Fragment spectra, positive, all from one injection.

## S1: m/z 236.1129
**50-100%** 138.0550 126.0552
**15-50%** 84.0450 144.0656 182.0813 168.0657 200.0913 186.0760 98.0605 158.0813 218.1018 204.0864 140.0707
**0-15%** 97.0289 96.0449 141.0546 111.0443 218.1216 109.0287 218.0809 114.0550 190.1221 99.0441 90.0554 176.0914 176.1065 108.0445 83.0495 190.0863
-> [M+H]+ of C9H17NO6; probably Methyl 2-acetamido-2-deoxy-glucopyranoside, COC1OC(CO)C(O)C(O)C1NC(C)=O or a near isomer. Likely class: Organooxygen compounds. It comes off at 46 s.
Assigned peaks: 204.0864 C8H14NO5+ (loss of CH4O) | 186.0760 C8H12NO4+ (loss of CH6O2) | 182.0813 C9H12NO3+ (loss of 3 H2O) | 176.0914 C7H14NO4+ (loss of C2H4O2) | 168.0657 C8H10NO3+ (loss of CH8O3) | 158.0813 C7H12NO3+ (loss of C2H6O3) | 144.0656 C6H10NO3+ (loss of C3H8O3) | 141.0546 C7H9O3+ (loss of C2H9NO3) | 140.0707 C7H10NO2+ (loss of C2H8O4) | 138.0550 C7H8NO2+ (loss of C2H10O4) | 126.0552 C6H8NO2+ | 114.0550 C5H8NO2+ | 111.0443 C6H7O2+ | 109.0287 C6H5O2+ | 108.0445 C6H6NO+ | 99.0441 C5H7O2+ | 98.0605 C5H8NO+ | 97.0289 C5H5O2+ | 96.0449 C5H6NO+ | 90.0554 C3H8NO2+ | 84.0450 C4H6NO+ | 83.0495 C5H7O+

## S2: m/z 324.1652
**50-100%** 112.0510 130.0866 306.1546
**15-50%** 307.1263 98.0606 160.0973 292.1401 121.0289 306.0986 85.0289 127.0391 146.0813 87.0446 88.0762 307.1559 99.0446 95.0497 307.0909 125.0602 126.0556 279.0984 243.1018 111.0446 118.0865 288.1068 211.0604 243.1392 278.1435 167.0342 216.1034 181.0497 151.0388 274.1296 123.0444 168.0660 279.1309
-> Ion C13H26NO8+, likely [M+H]+ of C13H25NO8; structure open. A better scan would help confirm this. It comes off at 46 s.
Assigned peaks: 306.1546 C13H24NO7+ (loss of H2O) | 292.1401 C12H22NO7+ (loss of CH4O) | 274.1296 C12H20NO6+ (loss of CH6O2) | 211.0604 C10H11O5+ | 168.0660 C8H10NO3+ | 167.0342 C8H7O4+ | 160.0973 C7H14NO3+ | 151.0388 C8H7O3+ | 146.0813 C6H12NO3+ | 130.0866 C6H12NO2+ | 127.0391 C6H7O3+ | 126.0556 C6H8NO2+ | 125.0602 C7H9O2+ | 123.0444 C7H7O2+ | 121.0289 C7H5O2+ | 118.0865 C5H12NO2+ | 111.0446 C6H7O2+ | 99.0446 C5H7O2+ | 98.0606 C5H8NO+ | 95.0497 C6H7O+ | 88.0762 C4H10NO+ | 87.0446 C4H7O2+ | 85.0289 C4H5O2+

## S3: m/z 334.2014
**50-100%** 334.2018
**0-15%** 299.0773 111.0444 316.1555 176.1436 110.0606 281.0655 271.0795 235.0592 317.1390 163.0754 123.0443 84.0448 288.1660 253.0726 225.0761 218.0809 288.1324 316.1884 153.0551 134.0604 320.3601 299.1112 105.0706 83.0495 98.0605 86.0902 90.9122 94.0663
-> Tentative composition C19H28NO4+. It comes off at 46 s.

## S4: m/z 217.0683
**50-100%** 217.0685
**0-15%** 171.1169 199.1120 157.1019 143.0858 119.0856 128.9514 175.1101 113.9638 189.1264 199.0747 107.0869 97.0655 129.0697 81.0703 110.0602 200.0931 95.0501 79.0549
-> Tentative composition C7H14NaO6+. A better scan would help confirm this. It comes off at 47 s.

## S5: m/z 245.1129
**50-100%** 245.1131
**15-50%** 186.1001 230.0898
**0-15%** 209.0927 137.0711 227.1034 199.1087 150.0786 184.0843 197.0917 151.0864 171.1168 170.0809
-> [M+H]+ of C10H16N2O5, probably Palythine, COC1=C(NCC(=O)O)CC(O)(CO)CC1=N. Likely class: Carboxylic acids and derivatives. It comes off at 49 s.
Candidates for C10H16N2O5 [M+H]+, with the chance of each: Palythine, COC1=C(NCC(=O)O)CC(O)(CO)CC1=N (0.79) | other (0.21)
Assigned peaks: 245.1131 C10H17N2O5+ (precursor) | 230.0898 C9H14N2O5+• | 227.1034 C10H15N2O4+ (loss of H2O) | 209.0927 C10H13N2O3+ (loss of 2 H2O) | 199.1087 C9H15N2O3+ (loss of CH2O2) | 197.0917 C9H13N2O3+ (loss of CH4O2) | 170.0809 C8H12NO3+ (loss of C2H5NO2) | 151.0864 C8H11N2O+ (loss of C2H6O4) | 137.0711 C7H9N2O+

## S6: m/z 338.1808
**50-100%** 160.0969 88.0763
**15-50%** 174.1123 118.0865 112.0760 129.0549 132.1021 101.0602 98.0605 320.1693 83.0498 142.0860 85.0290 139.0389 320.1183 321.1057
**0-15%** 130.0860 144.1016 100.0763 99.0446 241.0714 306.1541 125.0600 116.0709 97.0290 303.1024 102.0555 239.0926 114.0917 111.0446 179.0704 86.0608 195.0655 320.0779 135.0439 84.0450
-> Ion C14H28NO8+, likely [M+H]+ of C14H27NO8; structure open. It comes off at 52 s.
Assigned peaks: 239.0926 C12H15O5+ (loss of C2H13NO3) | 179.0704 C10H11O3+ | 174.1123 C8H16NO3+ | 160.0969 C7H14NO3+ | 144.1016 C7H14NO2+ | 142.0860 C7H12NO2+ | 139.0389 C7H7O3+ | 135.0439 C8H7O2+ | 132.1021 C6H14NO2+ | 130.0860 C6H12NO2+ | 129.0549 C6H9O3+ | 125.0600 C7H9O2+ | 118.0865 C5H12NO2+ | 116.0709 C5H10NO2+ | 114.0917 C6H12NO+ | 112.0760 C6H10NO+ | 111.0446 C6H7O2+ | 102.0555 C4H8NO2+ | 101.0602 C5H9O2+ | 100.0763 C5H10NO+ | 99.0446 C5H7O2+ | 98.0605 C5H8NO+ | 97.0290 C5H5O2+ | 88.0763 C4H10NO+ | 86.0608 C4H8NO+ | 85.0290 C4H5O2+ | 84.0450 C4H6NO+ | 83.0498 C5H7O+

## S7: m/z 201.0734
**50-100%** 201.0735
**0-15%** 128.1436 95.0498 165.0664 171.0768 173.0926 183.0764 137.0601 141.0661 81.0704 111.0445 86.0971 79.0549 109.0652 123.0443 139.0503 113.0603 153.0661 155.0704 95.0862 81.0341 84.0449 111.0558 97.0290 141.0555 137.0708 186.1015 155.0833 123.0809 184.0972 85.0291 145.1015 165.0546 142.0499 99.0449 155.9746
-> By mass alone: 171.0768 C7H11N2O3+, 153.0661 C7H9N2O2+, 142.0499 C6H8NO3+, 141.0661 C6H9N2O2+, 139.0503 C6H7N2O2+, 111.0558 C5H7N2O+, 84.0449 C4H6NO+. No confident formula. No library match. It comes off at 53 s.

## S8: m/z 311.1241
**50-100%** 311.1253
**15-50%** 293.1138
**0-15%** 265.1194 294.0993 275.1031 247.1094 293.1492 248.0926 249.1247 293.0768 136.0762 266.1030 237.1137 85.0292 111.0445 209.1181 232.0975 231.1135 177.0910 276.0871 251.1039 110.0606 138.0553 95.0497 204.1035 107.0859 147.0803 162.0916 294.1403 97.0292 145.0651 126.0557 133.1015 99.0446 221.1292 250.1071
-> Ion C14H19N2O6+, likely [M+H]+ of C14H18N2O6; structure open. It comes off at 57 s.
Assigned peaks: 311.1253 C14H19N2O6+ (precursor) | 293.1138 C14H17N2O5+ (loss of H2O) | 276.0871 C14H14NO5+ (loss of H2O + NH3) | 275.1031 C14H15N2O4+ (loss of 2 H2O) | 266.1030 C13H16NO5+ (loss of CH3NO) | 265.1194 C13H17N2O4+ (loss of CH2O2) | 251.1039 C12H15N2O4+ (loss of C2H4O2) | 249.1247 C13H17N2O3+ (loss of CH2O3) | 248.0926 C13H14NO4+ (loss of CH5NO2) | 247.1094 C13H15N2O3+ (loss of CH2O2 + H2O) | 237.1137 C13H17O4+ (loss of CH2N2O2) | 232.0975 C13H14NO3+ (loss of CH5NO3) | 231.1135 C13H15N2O2+ (loss of CH4O4) | 221.1292 C12H17N2O2+ (loss of C2H2O4) | 209.1181 C12H17O3+ | 204.1035 C12H14NO2+ | 177.0910 C11H13O2+ | 162.0916 C10H12NO+ | 147.0803 C10H11O+ | 145.0651 C10H9O+ | 138.0553 C7H8NO2+ | 136.0762 C8H10NO+ | 126.0557 C6H8NO2+ | 111.0445 C6H7O2+ | 110.0606 C6H8NO+ | 107.0859 C8H11+ | 99.0446 C5H7O2+ | 97.0292 C5H5O2+ | 95.0497 C6H7O+ | 85.0292 C4H5O2+

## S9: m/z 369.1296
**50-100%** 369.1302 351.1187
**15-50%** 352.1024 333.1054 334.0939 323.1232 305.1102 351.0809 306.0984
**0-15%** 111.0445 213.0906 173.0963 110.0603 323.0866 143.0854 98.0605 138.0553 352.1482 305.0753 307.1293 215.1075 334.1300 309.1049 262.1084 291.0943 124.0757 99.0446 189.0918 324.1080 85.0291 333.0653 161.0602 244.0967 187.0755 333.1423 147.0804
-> Tentative composition C16H21N2O8+. A better scan would help confirm this. It comes off at 59 s.
Assigned peaks: 369.1302 C16H21N2O8+ (precursor) | 351.1187 C16H19N2O7+ (loss of H2O) | 334.0939 C16H16NO7+ (loss of H2O + NH3) | 324.1080 C15H18NO7+ (loss of CH3NO) | 307.1293 C15H19N2O5+ (loss of CH2O3) | 306.0984 C15H16NO6+ (loss of CH5NO2) | 262.1084 C14H16NO4+ | 244.0967 C14H14NO3+ | 215.1075 C14H15O2+ | 189.0918 C12H13O2+ | 187.0755 C12H11O2+ | 173.0963 C12H13O+ | 161.0602 C10H9O2+ | 147.0804 C10H11O+ | 143.0854 C11H11+ | 138.0553 C7H8NO2+ | 124.0757 C7H10NO+ | 111.0445 C6H7O2+ | 110.0603 C6H8NO+ | 99.0446 C5H7O2+ | 98.0605 C5H8NO+ | 85.0291 C4H5O2+

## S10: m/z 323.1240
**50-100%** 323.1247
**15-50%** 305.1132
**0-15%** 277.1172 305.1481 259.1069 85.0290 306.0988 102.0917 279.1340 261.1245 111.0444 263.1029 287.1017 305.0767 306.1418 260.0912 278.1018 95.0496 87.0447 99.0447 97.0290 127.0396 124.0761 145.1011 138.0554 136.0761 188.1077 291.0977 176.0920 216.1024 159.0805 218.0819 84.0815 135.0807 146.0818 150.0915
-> The ion is C15H19N2O6+. A better scan would help confirm this. It comes off at 60 s.
Assigned peaks: 323.1247 C15H19N2O6+ (precursor) | 306.0988 C15H16NO6+ (loss of NH3) | 305.1132 C15H17N2O5+ (loss of H2O) | 291.0977 C14H15N2O5+ (loss of CH4O) | 279.1340 C14H19N2O4+ (loss of CO2) | 263.1029 C13H15N2O4+ (loss of C2H4O2) | 261.1245 C14H17N2O3+ (loss of CH2O3) | 218.0819 C12H12NO3+ | 216.1024 C13H14NO2+ | 188.1077 C12H14NO+ | 176.0920 C7H14NO4+ | 159.0805 C11H11O+ | 150.0915 C9H12NO+ | 146.0818 C6H12NO3+ | 138.0554 C7H8NO2+ | 136.0761 C8H10NO+ | 135.0807 C9H11O+ | 127.0396 C6H7O3+ | 124.0761 C7H10NO+ | 111.0444 C6H7O2+ | 102.0917 C5H12NO+ | 99.0447 C5H7O2+ | 97.0290 C5H5O2+ | 95.0496 C6H7O+ | 87.0447 C4H7O2+ | 85.0290 C4H5O2+ | 84.0815 C5H10N+

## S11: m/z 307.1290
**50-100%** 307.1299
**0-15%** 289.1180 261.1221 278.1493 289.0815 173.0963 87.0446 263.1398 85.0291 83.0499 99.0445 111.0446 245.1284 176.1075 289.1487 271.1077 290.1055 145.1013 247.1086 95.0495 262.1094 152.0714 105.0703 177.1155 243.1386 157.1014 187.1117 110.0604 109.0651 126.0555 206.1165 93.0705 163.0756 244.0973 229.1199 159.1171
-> Tentative composition C15H19N2O5+. It comes off at 61 s.
Assigned peaks: 307.1299 C15H19N2O5+ (precursor) | 271.1077 C15H15N2O3+ (loss of 2 H2O) | 263.1398 C14H19N2O3+ (loss of CO2) | 247.1086 C13H15N2O3+ (loss of C2H4O2) | 245.1284 C14H17N2O2+ (loss of CH2O3) | 244.0973 C14H14NO3+ (loss of CH5NO2) | 187.1117 C13H15O+ | 177.1155 C11H15NO+• | 176.1075 C11H14NO+ | 173.0963 C12H13O+ | 163.0756 C10H11O2+ | 159.1171 C12H15+ | 157.1014 C12H13+ | 152.0714 C8H10NO2+ | 126.0555 C6H8NO2+ | 111.0446 C6H7O2+ | 110.0604 C6H8NO+ | 109.0651 C7H9O+ | 105.0703 C8H9+ | 99.0445 C5H7O2+ | 95.0495 C6H7O+ | 93.0705 C7H9+ | 87.0446 C4H7O2+ | 85.0291 C4H5O2+ | 83.0499 C5H7O+

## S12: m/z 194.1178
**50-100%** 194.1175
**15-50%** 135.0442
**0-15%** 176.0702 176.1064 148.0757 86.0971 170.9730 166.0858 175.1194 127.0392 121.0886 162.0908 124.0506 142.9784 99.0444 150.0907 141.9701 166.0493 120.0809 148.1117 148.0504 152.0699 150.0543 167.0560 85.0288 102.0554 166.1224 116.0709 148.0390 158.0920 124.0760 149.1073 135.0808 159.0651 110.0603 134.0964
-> Ion C11H16NO2+, likely [M+H]+ of C11H15NO2; structure open. It comes off at 63 s.

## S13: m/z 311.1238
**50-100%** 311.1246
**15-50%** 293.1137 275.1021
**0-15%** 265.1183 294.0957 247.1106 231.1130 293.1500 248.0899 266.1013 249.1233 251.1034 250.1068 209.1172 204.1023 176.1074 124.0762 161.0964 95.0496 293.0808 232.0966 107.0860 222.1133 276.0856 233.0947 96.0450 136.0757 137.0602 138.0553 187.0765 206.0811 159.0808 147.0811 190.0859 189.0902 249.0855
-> Ion C14H19N2O6+, likely [M+H]+ of C14H18N2O6; structure open. It comes off at 63 s.
Assigned peaks: 311.1246 C14H19N2O6+ (precursor) | 293.1137 C14H17N2O5+ (loss of H2O) | 265.1183 C13H17N2O4+ (loss of CH2O2) | 251.1034 C12H15N2O4+ (loss of C2H4O2) | 249.1233 C13H17N2O3+ (loss of CH2O3) | 232.0966 C13H14NO3+ (loss of CH5NO3) | 231.1130 C13H15N2O2+ (loss of CH4O4) | 222.1133 C12H16NO3+ (loss of C2H3NO3) | 209.1172 C12H17O3+ | 206.0811 C11H12NO3+ | 204.1023 C12H14NO2+ | 190.0859 C11H12NO2+ | 187.0765 C12H11O2+ | 176.1074 C11H14NO+ | 161.0964 C11H13O+ | 159.0808 C11H11O+ | 147.0811 C10H11O+ | 138.0553 C7H8NO2+ | 137.0602 C8H9O2+ | 136.0757 C8H10NO+ | 124.0762 C7H10NO+ | 107.0860 C8H11+ | 96.0450 C5H6NO+ | 95.0496 C6H7O+

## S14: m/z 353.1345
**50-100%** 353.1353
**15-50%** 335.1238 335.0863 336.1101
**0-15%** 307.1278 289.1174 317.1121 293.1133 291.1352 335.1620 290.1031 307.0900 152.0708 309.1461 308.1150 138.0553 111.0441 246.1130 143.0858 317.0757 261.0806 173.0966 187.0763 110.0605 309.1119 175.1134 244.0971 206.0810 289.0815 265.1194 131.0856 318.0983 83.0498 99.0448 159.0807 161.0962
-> Tentative composition C16H21N2O7+. It comes off at 63 s.
Assigned peaks: 353.1353 C16H21N2O7+ (precursor) | 335.1238 C16H19N2O6+ (loss of H2O) | 318.0983 C16H16NO6+ (loss of H2O + NH3) | 309.1461 C15H21N2O5+ (loss of CO2) | 293.1133 C14H17N2O5+ (loss of C2H4O2) | 291.1352 C15H19N2O4+ (loss of CH2O3) | 290.1031 C15H16NO5+ (loss of CH5NO2) | 289.1174 C12H19NO7+• | 265.1194 C13H17N2O4+ (loss of C3H4O3) | 246.1130 C14H16NO3+ | 244.0971 C14H14NO3+ | 206.0810 C11H12NO3+ | 187.0763 C12H11O2+ | 173.0966 C12H13O+ | 161.0962 C11H13O+ | 159.0807 C11H11O+ | 152.0708 C8H10NO2+ | 143.0858 C11H11+ | 138.0553 C7H8NO2+ | 131.0856 C10H11+ | 111.0441 C6H7O2+ | 110.0605 C6H8NO+ | 99.0448 C5H7O2+ | 83.0498 C5H7O+

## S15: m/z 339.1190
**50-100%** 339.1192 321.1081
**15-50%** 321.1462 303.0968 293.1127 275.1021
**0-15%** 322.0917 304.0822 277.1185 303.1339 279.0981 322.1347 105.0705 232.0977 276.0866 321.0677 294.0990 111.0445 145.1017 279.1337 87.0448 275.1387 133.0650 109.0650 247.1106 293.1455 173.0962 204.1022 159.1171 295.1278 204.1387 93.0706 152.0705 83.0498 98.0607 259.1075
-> Ion C15H19N2O7+, likely [M+H]+ of C15H18N2O7; structure open. It comes off at 64 s.
Assigned peaks: 339.1192 C15H19N2O7+ (precursor) | 321.1081 C15H17N2O6+ (loss of H2O) | 304.0822 C15H14NO6+ (loss of H2O + NH3) | 294.0990 C14H16NO6+ (loss of CH3NO) | 279.0981 C13H15N2O5+ (loss of C2H4O2) | 277.1185 C14H17N2O4+ (loss of CH2O3) | 276.0866 C14H14NO5+ (loss of CH5NO2) | 232.0977 C13H14NO3+ | 204.1387 C13H18NO+ | 204.1022 C12H14NO2+ | 173.0962 C12H13O+ | 159.1171 C12H15+ | 152.0705 C8H10NO2+ | 133.0650 C9H9O+ | 111.0445 C6H7O2+ | 109.0650 C7H9O+ | 105.0705 C8H9+ | 98.0607 C5H8NO+ | 93.0706 C7H9+ | 87.0448 C4H7O2+ | 83.0498 C5H7O+

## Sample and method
Source given for the study: environmental samples
Mass spectrometer: Q Exactive
Preparation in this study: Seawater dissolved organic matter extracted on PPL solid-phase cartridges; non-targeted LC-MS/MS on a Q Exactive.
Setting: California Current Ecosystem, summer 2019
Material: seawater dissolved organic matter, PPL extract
Extract: PPL solid-phase extraction
Dataset: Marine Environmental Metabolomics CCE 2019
